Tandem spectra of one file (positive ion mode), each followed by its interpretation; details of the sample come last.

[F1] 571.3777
311.130: 5 / 365.175: 10 [C23H25O4+] / 391.190: 8 / 392.195: 5 [C23H29NaO4+•] / 433.239: 21 / 434.242: 14 [C26H35NaO4+•] / 435.249: 5 / 503.310: 6 [C31H44NaO4+ (loss of C5H8)] / 569.432: 4 / 571.377: 100 [C36H52NaO4+ precursor]
Assignment: Tentative composition C36H52NaO4+. Elutes at 731 s.

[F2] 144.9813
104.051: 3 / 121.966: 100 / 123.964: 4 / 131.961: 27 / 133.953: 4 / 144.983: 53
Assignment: Likely inorganic or metal-containing ion. Elutes at 720 s.

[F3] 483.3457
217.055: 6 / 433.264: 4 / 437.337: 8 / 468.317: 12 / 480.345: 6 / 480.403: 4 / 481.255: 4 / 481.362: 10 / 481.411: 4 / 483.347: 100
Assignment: Tentative composition C31H47O4+. This scan alone may not settle the call. Elutes at 730 s.

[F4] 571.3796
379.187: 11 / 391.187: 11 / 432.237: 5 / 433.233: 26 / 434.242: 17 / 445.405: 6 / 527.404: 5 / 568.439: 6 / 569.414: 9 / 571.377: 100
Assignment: Tentative composition C38H51O4+. This scan alone may not settle the call. Elutes at 728 s.

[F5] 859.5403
107.084: 11 / 125.096: 19 [C8H13O+] / 149.096: 16 [C10H13O+] / 167.107: 35 [C10H15O2+] / 185.118: 11 [C10H17O3+] / 273.171: 18 [C14H25O5+] / 287.185: 100 [C15H27O5+] / 288.187: 16 / 555.351: 15 [C30H51O9+] / 556.359: 10 [C30H52O9+•]
Assignment: Tentative composition C45H79O15+. Elutes at 734 s.

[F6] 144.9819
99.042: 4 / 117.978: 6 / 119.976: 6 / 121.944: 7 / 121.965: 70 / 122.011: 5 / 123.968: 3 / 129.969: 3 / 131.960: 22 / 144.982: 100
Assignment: Likely inorganic or metal-containing ion. Elutes at 721 s.

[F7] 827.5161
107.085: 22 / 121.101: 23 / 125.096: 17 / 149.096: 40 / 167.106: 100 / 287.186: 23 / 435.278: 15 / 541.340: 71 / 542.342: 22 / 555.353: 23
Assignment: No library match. Formula: undetermined. Low-mass fragments fit 121.101 C9H13+, 107.085 C8H11+. Elutes at 717 s.

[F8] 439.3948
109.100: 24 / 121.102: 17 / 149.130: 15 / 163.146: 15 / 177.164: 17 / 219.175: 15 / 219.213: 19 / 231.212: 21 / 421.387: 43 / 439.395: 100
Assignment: Ion formula C31H51O+; adduct and structure open. This scan alone may not settle the call. Elutes at 737 s.

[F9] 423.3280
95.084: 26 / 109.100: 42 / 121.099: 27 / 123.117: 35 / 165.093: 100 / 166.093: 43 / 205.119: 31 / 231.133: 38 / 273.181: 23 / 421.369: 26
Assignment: Tentative composition C29H43O2+. Some main peaks are unassigned, so the spectrum may be mixed. Elutes at 732 s.

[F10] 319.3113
108.072: 2 / 123.092: 29 [C7H11N2+] / 135.093: 5 / 149.104: 2 / 175.097: 3 / 185.006: 2 / 213.078: 3 / 215.114: 4 / 303.147: 2 / 319.311: 100 [C21H39N2+ precursor]
Assignment: [M]+ of C21H39N2; a weak lead is N,N-dimethyl-1-tetradecylpyridin-1-ium-4-amine, CCCCCCCCCCCCCC[n+]1ccc(N(C)C)cc1 or something close to it. This scan alone may not settle the call. Elutes at 743 s.
Candidates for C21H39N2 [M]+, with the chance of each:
- N,N-dimethyl-1-tetradecylpyridin-1-ium-4-amine, CCCCCCCCCCCCCC[n+]1ccc(N(C)C)cc1 (0.67)
- something else (0.33)

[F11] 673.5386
215.182: 7 / 275.203: 6 / 281.253: 13 / 299.259: 9 [C18H35O3+] / 355.264: 8 [C24H35O2+] / 357.279: 100 [C24H37O2+] / 358.284: 24 / 670.435: 9 / 670.519: 13 / 671.493: 10
Assignment: Tentative composition C42H73O6+. This scan alone may not settle the call. Elutes at 729 s.

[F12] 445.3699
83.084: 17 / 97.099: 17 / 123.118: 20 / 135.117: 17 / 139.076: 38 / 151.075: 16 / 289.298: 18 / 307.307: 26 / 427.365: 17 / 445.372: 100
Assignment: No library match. Formula: undetermined. Low-mass fragments fit 135.117 C10H15+. Elutes at 739 s.

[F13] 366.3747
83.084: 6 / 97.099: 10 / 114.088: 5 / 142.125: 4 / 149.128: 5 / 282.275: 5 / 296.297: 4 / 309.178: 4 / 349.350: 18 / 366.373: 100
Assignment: Tentative composition C24H48NO+. Elutes at 743 s.

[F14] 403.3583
83.084: 4 / 111.044: 3 [C6H7O2+] / 123.044: 49 [C7H7O2+] / 127.149: 2 [C9H19+] / 137.061: 5 / 249.204: 3 / 302.277: 2 / 321.244: 3 / 381.407: 3 / 403.357: 100 [C27H47O2+ precursor]
Assignment: Ion C27H47O2+, likely [M+H]+ of C27H46O2; structure open. Elutes at 736 s.

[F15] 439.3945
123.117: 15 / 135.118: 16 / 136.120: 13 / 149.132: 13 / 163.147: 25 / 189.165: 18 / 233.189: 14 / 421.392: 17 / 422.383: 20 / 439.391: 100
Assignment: Ion formula C31H51O+; adduct and structure open. Elutes at 739 s.

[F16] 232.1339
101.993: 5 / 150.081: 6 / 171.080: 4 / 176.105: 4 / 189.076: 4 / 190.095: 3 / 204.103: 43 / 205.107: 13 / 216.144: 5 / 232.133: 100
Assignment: Tentative composition C14H18NO2+. This scan alone may not settle the call. Elutes at 724 s.

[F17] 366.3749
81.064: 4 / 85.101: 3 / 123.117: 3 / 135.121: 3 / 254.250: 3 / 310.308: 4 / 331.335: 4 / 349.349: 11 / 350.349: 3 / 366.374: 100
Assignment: Tentative composition C24H48NO+. Elutes at 744 s.

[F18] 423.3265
121.098: 10 / 123.117: 11 [C9H15+] / 137.132: 12 [C10H17+] / 145.102: 10 / 163.153: 11 / 165.091: 100 [C10H13O2+] / 203.180: 14 [C15H23+] / 205.123: 17 [C13H17O2+] / 421.381: 16 / 423.329: 13 [C29H43O2+ precursor]
Assignment: Tentative composition C29H43O2+. Elutes at 734 s.
Candidates, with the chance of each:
- Vatiquinone, CC(C)=CCCC(C)=CCCC(C)=CCCC(C)(O)CCC1=C(C)C(=O)C(C)=C(C)C1=O as [M+H-H2O]+ (0.30)
- CC(C)=CCCC(C)=CC=CC(C)=CCCC1(C)CCc2c(C)c(O)c(C)c(C)c2O1 as [M+H]+ (0.11)
- something else (0.59)

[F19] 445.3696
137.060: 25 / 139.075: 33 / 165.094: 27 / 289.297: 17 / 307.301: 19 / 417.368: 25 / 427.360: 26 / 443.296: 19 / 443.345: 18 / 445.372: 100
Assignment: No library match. Formula: undetermined. Elutes at 742 s.

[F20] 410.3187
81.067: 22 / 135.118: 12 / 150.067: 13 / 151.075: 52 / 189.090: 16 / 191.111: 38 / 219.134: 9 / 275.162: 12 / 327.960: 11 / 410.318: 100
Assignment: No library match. Formula: undetermined. Low-mass fragments fit 135.118 C10H15+. Elutes at 711 s.

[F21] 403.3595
123.043: 80 [C7H7O2+] / 124.047: 4 / 137.059: 5 [C8H9O2+] / 150.984: 3 / 229.016: 4 / 284.173: 3 / 373.181: 4 / 401.261: 4 / 401.338: 8 / 403.359: 100 [C27H47O2+ precursor]
Assignment: Tentative composition C27H47O2+. Elutes at 733 s.

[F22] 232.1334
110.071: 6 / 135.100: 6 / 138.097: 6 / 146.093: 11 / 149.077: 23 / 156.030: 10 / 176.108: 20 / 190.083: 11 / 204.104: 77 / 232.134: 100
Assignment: Tentative composition C14H18NO2+. This scan alone may not settle the call. Elutes at 727 s.

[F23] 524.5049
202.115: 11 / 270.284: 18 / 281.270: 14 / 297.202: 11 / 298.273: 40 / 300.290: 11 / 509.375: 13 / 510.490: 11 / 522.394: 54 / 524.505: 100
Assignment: Tentative composition C33H66NO3+. Elutes at 743 s.

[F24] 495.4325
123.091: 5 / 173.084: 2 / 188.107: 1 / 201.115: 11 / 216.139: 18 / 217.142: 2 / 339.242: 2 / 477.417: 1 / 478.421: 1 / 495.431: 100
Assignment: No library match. Tentative formulas, best first: C33H55N2O+, score 0.88. Top candidate: [M+H]+ of C33H54N2O. Assuming C33H55N2O+: fragment formulas: 477.417 C33H53N2+, 339.242 C22H31N2O+, 216.139 C14H18NO+, 188.107 C12H14NO+, 123.091 C7H11N2+. Elutes at 739 s.

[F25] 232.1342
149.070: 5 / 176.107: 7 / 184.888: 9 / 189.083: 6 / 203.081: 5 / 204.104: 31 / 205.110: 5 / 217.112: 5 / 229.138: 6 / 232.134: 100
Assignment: Tentative composition C14H18NO2+. Elutes at 723 s.

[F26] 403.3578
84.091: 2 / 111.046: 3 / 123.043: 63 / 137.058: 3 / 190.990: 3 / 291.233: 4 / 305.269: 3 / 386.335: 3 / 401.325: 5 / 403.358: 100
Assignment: Tentative composition C27H47O2+. This scan alone may not settle the call. Elutes at 735 s.

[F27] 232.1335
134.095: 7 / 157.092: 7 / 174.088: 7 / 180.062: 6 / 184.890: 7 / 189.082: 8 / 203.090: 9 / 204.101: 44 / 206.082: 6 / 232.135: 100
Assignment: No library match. Tentative formulas, best first: C14H18NO2+, score 0.16. Neutral losses: C2H4 to 204.101. Elutes at 720 s.

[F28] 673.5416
245.227: 9 [C18H29+] / 263.225: 11 / 281.247: 30 [C18H33O2+] / 299.258: 17 [C18H35O3+] / 355.269: 13 / 357.280: 100 [C24H37O2+] / 358.281: 29 / 670.466: 21 / 671.451: 16 / 671.483: 17
Assignment: [M+H]+ of C42H72O6; probably CCCCCCCCC=CCCCCCCCC(=O)OC1CCC2(C)C(C1)CC(O)C1C2CC(O)C2(C)C(C(C)CCC(=O)O)CCC12 or a near isomer. Elutes at 730 s.

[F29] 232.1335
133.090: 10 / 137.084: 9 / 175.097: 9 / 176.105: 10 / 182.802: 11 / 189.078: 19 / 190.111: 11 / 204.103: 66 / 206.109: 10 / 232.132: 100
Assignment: Tentative composition C14H18NO2+. This scan alone may not settle the call. Elutes at 726 s.

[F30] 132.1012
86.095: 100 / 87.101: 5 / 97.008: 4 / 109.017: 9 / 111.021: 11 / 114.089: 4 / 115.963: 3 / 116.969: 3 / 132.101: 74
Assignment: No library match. Formula: undetermined. Neutral losses: CH2O2 to 86.095. Low-mass fragments fit 86.095 C5H12N+. Elutes at 719 s.

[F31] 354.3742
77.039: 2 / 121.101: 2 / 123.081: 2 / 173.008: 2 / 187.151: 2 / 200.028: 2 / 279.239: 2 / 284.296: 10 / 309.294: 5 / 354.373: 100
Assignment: Ion formula C23H48NO+; adduct and structure open. This scan alone may not settle the call. Elutes at 726 s.

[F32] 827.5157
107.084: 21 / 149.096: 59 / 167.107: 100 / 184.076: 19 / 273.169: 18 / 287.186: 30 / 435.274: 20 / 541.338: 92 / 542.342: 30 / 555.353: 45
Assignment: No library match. Formula: undetermined. Low-mass fragments fit 149.096 C10H13O+. Elutes at 716 s.

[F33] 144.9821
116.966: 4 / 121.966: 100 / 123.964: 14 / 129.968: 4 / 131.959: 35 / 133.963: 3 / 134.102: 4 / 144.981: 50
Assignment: Likely inorganic or metal-containing ion. Elutes at 723 s.

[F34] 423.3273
123.116: 15 [C9H15+] / 133.105: 16 / 165.090: 100 [C10H13O2+] / 189.095: 17 / 203.107: 13 [C13H15O2+] / 203.179: 13 [C15H23+] / 401.334: 11 / 421.328: 13 / 421.370: 14 / 423.322: 43 [C29H43O2+ precursor]
Assignment: Tentative composition C29H43O2+. Elutes at 733 s.
Candidates, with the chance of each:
- CC(C)=CCCC(C)=CC=CC(C)=CCCC1(C)CCc2c(C)c(O)c(C)c(C)c2O1 as [M+H]+ (0.21)
- Vatiquinone, CC(C)=CCCC(C)=CCCC(C)=CCCC(C)(O)CCC1=C(C)C(=O)C(C)=C(C)C1=O as [M+H-H2O]+ (0.15)
- C=c1c(C)c(O)c(=CC=C(C)CCC=C(C)CCC=C(C)CCC=C(C)C)c(C)c1O as [M+H]+ (0.04)
- something else (0.60)

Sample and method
Organism: Mus musculus
Acquired on: maXis
Preparation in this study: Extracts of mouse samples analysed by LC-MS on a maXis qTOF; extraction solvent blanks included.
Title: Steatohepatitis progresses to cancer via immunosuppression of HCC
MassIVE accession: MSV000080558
